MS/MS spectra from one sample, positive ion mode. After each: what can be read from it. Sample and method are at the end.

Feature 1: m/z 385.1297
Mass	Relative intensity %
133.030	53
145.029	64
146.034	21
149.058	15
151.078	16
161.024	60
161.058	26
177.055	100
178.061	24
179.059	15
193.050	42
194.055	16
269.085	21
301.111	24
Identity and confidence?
Ion formula C21H21O7+; adduct and structure open. This scan alone may not settle the call. Much of the strong signal is not assigned to this ion. RT = 431 s

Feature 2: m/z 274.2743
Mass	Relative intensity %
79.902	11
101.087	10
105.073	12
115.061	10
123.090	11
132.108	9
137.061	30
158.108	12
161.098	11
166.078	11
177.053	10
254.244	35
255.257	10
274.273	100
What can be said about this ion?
Ion formula probably C16H36NO2+. RT = 435 s

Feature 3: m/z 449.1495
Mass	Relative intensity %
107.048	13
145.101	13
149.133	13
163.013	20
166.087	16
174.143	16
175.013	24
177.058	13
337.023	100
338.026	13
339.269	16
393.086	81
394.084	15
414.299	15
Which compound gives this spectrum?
Losses from the precursor: C4H8 to 393.086. Low-mass fragments fit 149.133 C11H17+, 145.101 C11H13+. RT = 436 s

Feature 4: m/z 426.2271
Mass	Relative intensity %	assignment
107.051	33
121.066	51	C8H9O+
122.070	26
147.081	67	C10H11O+
149.060	38	C9H9O2+
177.056	19	C10H9O3+
216.097	21
216.137	33	C14H18NO+
232.169	80	C15H22NO+ (loss of C10H10O4)
233.175	17
278.174	100
279.178	43
380.224	86	C24H30NO3+ (loss of CH2O2)
426.228	78	C25H32NO5+ precursor
What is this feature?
Ion formula C25H32NO5+; adduct and structure open. RT = 444 s

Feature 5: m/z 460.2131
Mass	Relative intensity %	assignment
103.055	15	C8H7+
105.070	14	C8H9+
107.050	23	C7H7O+
121.066	69	C8H9O+
145.031	28
147.083	37
149.060	27	C9H9O2+
177.055	43	C10H9O3+
266.154	37	C18H20NO+ (loss of C10H10O4)
296.128	13	C18H18NO3+ (loss of C10H12O2)
312.160	100	C19H22NO3+ (loss of C9H8O2)
313.162	23
414.205	42	C27H28NO3+ (loss of CH2O2)
460.214	51	C28H30NO5+ precursor
Best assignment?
Ion formula probably C28H30NO5+. RT = 448 s

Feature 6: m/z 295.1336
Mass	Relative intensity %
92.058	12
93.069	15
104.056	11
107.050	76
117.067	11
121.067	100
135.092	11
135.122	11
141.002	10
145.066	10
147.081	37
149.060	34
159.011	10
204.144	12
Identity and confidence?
Ion formula probably C19H19O3+. Much of the strong signal is not assigned to this ion. RT = 450 s

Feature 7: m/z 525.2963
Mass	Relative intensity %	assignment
121.067	15
147.081	28	C10H11O+
149.060	12	C9H9O2+
218.155	67	C14H20NO+
219.158	18
232.169	22	C15H22NO+
331.237	13	C20H31N2O2+ (loss of C10H10O4)
366.207	100	C23H28NO3+ (loss of C7H13NO3)
367.209	30
377.244	68	C21H33N2O4+ (loss of C9H8O2)
378.246	24
380.222	47	C24H30NO3+ (loss of C6H11NO3)
381.225	12
525.299	44	C30H41N2O6+ precursor
Which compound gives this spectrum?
C30H41N2O6+; most likely C30H40N2O6 as [M+H]+. No structure assigned. RT = 451 s

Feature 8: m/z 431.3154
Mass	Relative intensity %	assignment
107.048	23
133.066	53	C9H9O+
133.102	27	C10H13+
145.101	40	C11H13+
159.117	26	C12H15+
173.132	22	C13H17+
227.182	38
241.195	29	C18H25+ (loss of C9H18O4)
253.192	22
254.200	24
255.211	26	C19H27+ (loss of C8H16O4)
315.049	22
413.307	100	C27H41O3+ (loss of H2O)
414.307	52
Annotation?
[M+H-2H2O]+ of C27H46O6; a weak lead is CC(CCCC(CO)C(=O)O)C1CCC2C3C(O)CC4CC(O)CCC4(C)C3CC(O)C12C or something close to it. Likely class: Steroids and steroid derivatives. RT = 456 s.
Candidates for C27H46O6 [M+H-2H2O]+, with the chance of each: 0.07 CC(CCCC(CO)C(=O)O)C1CCC2C3C(O)CC4CC(O)CCC4(C)C3CC(O)C12C; 0.04 CC(CCCC(C)(O)C(=O)O)C1CCC2C3C(O)CC4CC(O)CCC4(C)C3CC(O)C12C; 0.03 CC(CCC(O)C(C)C(=O)O)C1CCC2C3C(O)CC4CC(O)CCC4(C)C3CC(O)C12C; 0.86 other

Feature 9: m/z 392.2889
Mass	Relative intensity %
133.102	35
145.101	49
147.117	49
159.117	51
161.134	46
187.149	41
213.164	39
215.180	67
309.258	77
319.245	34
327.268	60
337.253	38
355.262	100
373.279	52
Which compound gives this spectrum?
[M+H]+ of C24H38O4; a weak lead is 12-Ketolithocholic acid, CC(CCC(=O)O)C1CCC2C3CCC4CC(O)CCC4(C)C3CC(=O)C12C or something close to it. The selected precursor is its M+1 isotope peak. RT = 459 s

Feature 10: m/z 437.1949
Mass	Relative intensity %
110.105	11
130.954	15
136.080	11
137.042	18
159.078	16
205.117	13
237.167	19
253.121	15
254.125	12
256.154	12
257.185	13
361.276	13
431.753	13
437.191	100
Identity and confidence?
Ion formula probably C24H30NaO6+. This scan alone may not settle the call. Much of the strong signal is not assigned to this ion. RT = 460 s

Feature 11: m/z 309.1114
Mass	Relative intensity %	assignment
78.086	4
91.062	4
107.050	5	C7H7O+
119.051	40
121.066	5	C8H9O+ from *C=Cc1ccc(O)cc1
131.050	17	C9H7O+ (loss of C10H10O3)
132.055	4
147.044	100	C9H7O2+ coumaroyl acylium
148.048	14
182.122	4
183.077	4
197.095	5
225.093	22	C15H13O2+ (loss of C4H4O2)
226.093	9
What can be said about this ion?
Likely Bisdemethoxycurcumin, O=C(C=Cc1ccc(O)cc1)CC(=O)C=Cc1ccc(O)cc1 (C19H16O4, [M+H]+). Likely class: Diarylheptanoids. This scan alone may not settle the call. RT = 463 s.
Candidates for C19H16O4 [M+H]+, with the chance of each: 0.82 Bisdemethoxycurcumin, O=C(C=Cc1ccc(O)cc1)CC(=O)C=Cc1ccc(O)cc1; 0.18 other

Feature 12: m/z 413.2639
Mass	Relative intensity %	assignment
107.087	14	C8H11+
109.101	5	C8H13+
117.070	5	C9H9+
119.086	100	C9H11+
120.089	10
133.068	7
135.080	14	C9H11O+
145.099	7
161.134	6
173.131	5
177.059	7
215.178	5
357.278	12
413.263	14	C24H38NaO4+ precursor
Identity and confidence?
Ion formula probably C24H38NaO4+. This scan alone may not settle the call. RT = 463 s

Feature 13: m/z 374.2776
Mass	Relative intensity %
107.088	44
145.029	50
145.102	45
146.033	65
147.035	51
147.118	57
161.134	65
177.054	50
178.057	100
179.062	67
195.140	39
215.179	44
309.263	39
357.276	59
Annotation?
Ion formula probably C24H37O3+. The selected precursor is its M+1 isotope peak. RT = 476 s

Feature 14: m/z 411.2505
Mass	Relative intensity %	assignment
104.060	12
107.088	10
117.072	10
119.085	100	C9H11+
135.081	36	C9H11O+
177.056	19	C10H9O3+
177.164	10	C13H21+
250.037	11
267.057	15
270.033	11
310.259	10
351.185	16
409.175	12
411.248	63	C24H36NaO4+ precursor
Annotation?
C24H36NaO4+; most likely C24H36O4 as [M+Na]+. No structure assigned. Likely class: Steroids and steroid derivatives. This ion alone may not settle the call. RT = 482 s

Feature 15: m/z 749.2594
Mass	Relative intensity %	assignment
145.029	22	C9H5O2+
149.060	3
177.055	100	C10H9O3+
178.059	13
231.066	15	C13H11O4+
232.069	2
257.081	12	C15H13O4+
258.085	2
259.096	11	C15H15O4+
285.111	4
363.121	3
369.133	5	C21H21O6+
381.134	5	C22H21O6+
437.192	8	C33H25O+
What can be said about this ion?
Ion formula probably C43H41O12+. RT = 497 s

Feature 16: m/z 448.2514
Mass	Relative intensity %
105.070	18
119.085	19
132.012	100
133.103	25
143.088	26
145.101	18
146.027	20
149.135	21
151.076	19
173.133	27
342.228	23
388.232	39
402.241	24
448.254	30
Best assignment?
Losses from the precursor: C2H4O2 to 388.232. Low-mass fragments fit 173.133 C13H17+, 145.101 C11H13+, 105.070 C8H9+. RT = 499 s

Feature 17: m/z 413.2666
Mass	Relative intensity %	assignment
91.055	5	C7H7+
103.055	3
107.086	10	C8H11+
117.073	4
119.087	100	C9H11+
120.089	8
133.066	9	C9H9O+
135.079	13	C7H12NaO+
135.118	3
215.182	5	C16H23+ (loss of C8H15NaO4)
247.169	3
261.189	4
357.279	11
413.267	44	C24H38NaO4+ precursor
What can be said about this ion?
C24H38NaO4+; most likely C24H38O4 as [M+Na]+. No structure assigned. RT = 507 s.
Candidates for C24H38O4 [M+Na]+, with the chance of each: 0.25 CC(CCC(=O)O)C1CCC2C3CC(=O)C4CC(O)CCC4(C)C3CCC12C; 0.14 7alpha-hydroxy-3-oxo-5beta-cholan-24-oate, CC(CCC(=O)O)C1CCC2C3C(O)CC4CC(=O)CCC4(C)C3CCC12C; 0.14 12alpha-hydroxy-3-oxo-5beta-cholan-24-oate, CC(CCC(=O)O)C1CCC2C3CCC4CC(=O)CCC4(C)C3CC(O)C12C; 0.47 other

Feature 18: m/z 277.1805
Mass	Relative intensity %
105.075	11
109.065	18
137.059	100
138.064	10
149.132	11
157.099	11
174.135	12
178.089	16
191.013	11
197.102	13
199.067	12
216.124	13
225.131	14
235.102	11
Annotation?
Ion formula probably C17H25O3+. Much of the strong signal is not assigned to this ion. RT = 510 s

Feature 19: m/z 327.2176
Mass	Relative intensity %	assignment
111.045	13	C6H7O2+
119.093	7
135.090	7
135.119	7
137.061	100	C8H9O2+ (loss of C10H22O3)
138.064	13
147.122	7
161.098	8	C11H13O+ (loss of C7H18O4)
163.113	11	C11H15O+ (loss of C7H16O4)
203.179	8	C15H23+ (loss of C3H8O5)
231.175	8	C16H23O+ (loss of C2H8O4)
277.181	14	C17H25O3+ (loss of CH6O2)
278.179	8
327.222	7
What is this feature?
Ion formula probably C18H31O5+. RT = 513 s.
Candidates for C18H30O5 [M+H]+, with the chance of each: 0.05 11-(4-hydroxy-3-methoxyphenyl)undecane-1,7,9-triol, COc1cc(CCC(O)CC(O)CCCCCCO)ccc1O; 0.03 1-(2-hydroxy-5-oxo-2H-furan-3-yl)dodecyl acetate, CCCCCCCCCCCC(OC(C)=O)C1=CC(=O)OC1O; 0.03 CCC=CCC1(C(=O)OC(C)(C)C)C(O)CCC1CC(=O)OC; 0.89 other

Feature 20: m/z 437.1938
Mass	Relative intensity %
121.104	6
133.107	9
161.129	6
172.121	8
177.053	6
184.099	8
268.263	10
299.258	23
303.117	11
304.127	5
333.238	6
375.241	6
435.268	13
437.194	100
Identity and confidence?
Ion formula probably C24H30NaO6+. This scan alone may not settle the call. RT = 514 s

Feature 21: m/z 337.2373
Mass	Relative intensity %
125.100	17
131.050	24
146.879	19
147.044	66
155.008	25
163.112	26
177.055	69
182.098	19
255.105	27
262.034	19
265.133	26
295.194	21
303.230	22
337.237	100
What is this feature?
Ion formula C20H33O4+; adduct and structure open. Much of the strong signal is not assigned to this ion. RT = 518 s

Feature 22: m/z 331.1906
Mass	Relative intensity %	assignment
173.062	21
191.107	46	C12H15O2+ (loss of C8H12O2)
197.094	25
200.084	16	C13H12O2+•
203.107	28	C13H15O2+ (loss of C7H12O2)
205.121	21
215.106	100	C14H15O2+ (loss of C6H12O2)
216.111	17
217.123	18	C14H17O2+ (loss of C6H10O2)
225.131	33
229.124	24	C15H17O2+ (loss of C5H10O2)
243.139	26	C16H19O2+ (loss of C4H8O2)
267.174	36	C19H23O+ (loss of CH2O2 + H2O)
285.188	65
Annotation?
[M+H]+ of C20H26O4; best candidate, uncertain: Carnosol, CC(C)c1cc2c(c(O)c1O)C13CCCC(C)(C)C1CC2OC3=O. Likely class: Prenol lipids. RT = 518 s.
Candidates for C20H26O4 [M+H]+, with the chance of each: 0.62 Carnosol, CC(C)c1cc2c(c(O)c1O)C13CCCC(C)(C)C1CC2OC3=O; 0.05 CC(C)c1cc2c(c(O)c1O)C1C3CCC(C)(C)C1CC2OC3=O; 0.04 CC(C)c1cc(O)c2c(c1O)C1CC3C(C)(C)CCCC23C(=O)O1; 0.03 CC(C)C1=CC(=O)C2=C(CCC3C(C)(C)CCCC23C(=O)O)C1=O; 0.26 other

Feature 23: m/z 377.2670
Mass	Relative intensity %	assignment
109.103	28
133.101	29	C10H13+
135.117	96	C10H15+
147.118	58	C11H15+
149.133	33	C11H17+
161.134	45	C12H17+
163.147	32	C12H19+
175.147	33
215.181	29	C16H23+ (loss of C7H14O4)
221.155	36	C14H21O2+ (loss of C9H16O2)
229.195	38	C17H25+ (loss of C6H12O4)
261.184	28
357.277	100
358.283	28
Best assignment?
Ion formula probably C23H37O4+. This scan alone may not settle the call. RT = 520 s

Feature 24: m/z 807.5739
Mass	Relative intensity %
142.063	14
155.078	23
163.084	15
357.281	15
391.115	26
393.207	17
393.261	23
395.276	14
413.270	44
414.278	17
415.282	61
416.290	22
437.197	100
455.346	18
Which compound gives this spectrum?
Ion formula probably C48H80NaO8+. RT = 528 s

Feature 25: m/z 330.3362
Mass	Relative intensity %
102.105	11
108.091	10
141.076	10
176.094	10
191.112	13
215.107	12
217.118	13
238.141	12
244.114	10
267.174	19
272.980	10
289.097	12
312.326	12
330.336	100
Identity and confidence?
Ion formula probably C20H44NO2+. RT = 537 s

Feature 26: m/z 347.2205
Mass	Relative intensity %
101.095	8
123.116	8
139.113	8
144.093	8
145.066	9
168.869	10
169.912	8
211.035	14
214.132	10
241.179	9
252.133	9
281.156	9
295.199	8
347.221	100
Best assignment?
Ion formula probably C21H31O4+. This scan alone may not settle the call. RT = 540 s

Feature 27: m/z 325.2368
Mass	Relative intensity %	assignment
105.072	19
109.066	33	C7H9O+
121.066	18
131.086	15	C10H11+ (loss of C9H22O4)
135.081	15	C9H11O+ (loss of C10H22O3)
139.111	17
145.102	15	C11H13+ (loss of C8H20O4)
165.128	100	C11H17O+ (loss of C8H16O3)
181.158	16	C12H21O+ (loss of C7H12O3)
251.165	17	C15H23O3+ (loss of C4H10O)
251.241	16
261.220	40	C18H29O+ (loss of CH2O2 + H2O)
289.215	26
307.227	59	C19H31O3+ (loss of H2O)
What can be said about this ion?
C19H33O4+; most likely C19H32O4 as [M+H]+. No structure assigned. RT = 541 s

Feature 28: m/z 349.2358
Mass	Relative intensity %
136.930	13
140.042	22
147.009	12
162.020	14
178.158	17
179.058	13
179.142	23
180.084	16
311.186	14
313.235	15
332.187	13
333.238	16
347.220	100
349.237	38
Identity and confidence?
Ion formula probably C21H33O4+. This scan alone may not settle the call. Much of the strong signal is not assigned to this ion. RT = 547 s

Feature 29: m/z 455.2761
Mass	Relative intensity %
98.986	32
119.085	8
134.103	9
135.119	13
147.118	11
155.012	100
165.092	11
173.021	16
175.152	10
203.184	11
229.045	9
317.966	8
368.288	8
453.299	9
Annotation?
Low-mass fragments fit 147.118 C11H15+. RT = 560 s

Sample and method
Organism or sample type: Homo sapiens
MS platform: maXis
Study design: MS/MS data were collected from human stool samples in a time course study.
Method: maXis instrument, MS/MS
Material: stool
Study: Human Stool Study from Human Stool
